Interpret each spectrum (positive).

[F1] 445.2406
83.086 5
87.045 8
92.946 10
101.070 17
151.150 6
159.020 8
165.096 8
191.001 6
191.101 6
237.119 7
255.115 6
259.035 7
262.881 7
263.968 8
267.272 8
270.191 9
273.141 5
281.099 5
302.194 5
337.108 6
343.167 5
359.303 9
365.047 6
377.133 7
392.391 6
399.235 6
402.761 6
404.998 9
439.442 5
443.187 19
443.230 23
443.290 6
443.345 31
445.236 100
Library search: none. No formula scored well. Mass differences fit CH2O2 to 399.235. Small ions: 101.070 C4H9N2O+, 87.045 C4H7O2+, 83.086 C6H11+. Elutes at 482 s.

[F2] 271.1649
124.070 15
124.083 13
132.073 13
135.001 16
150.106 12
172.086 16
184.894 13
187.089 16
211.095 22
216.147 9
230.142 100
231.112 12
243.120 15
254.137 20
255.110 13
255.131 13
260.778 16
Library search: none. No formula scored well. Mass differences fit NH3 to 254.137. Elutes at 527 s.

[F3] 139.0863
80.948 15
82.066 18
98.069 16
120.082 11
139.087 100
Likely formula C7H10N2O ([M+H]+, ion C7H11N2O+). Elutes at 615 s.

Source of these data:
Organism: Homo sapiens
Instrument: impact
Material: feces
Time: day 18
Clinical group: healthy
Extract: ethanol-water (9:1)
Method: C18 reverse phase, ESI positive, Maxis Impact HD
Dataset: Malawi Legume Study
Accession: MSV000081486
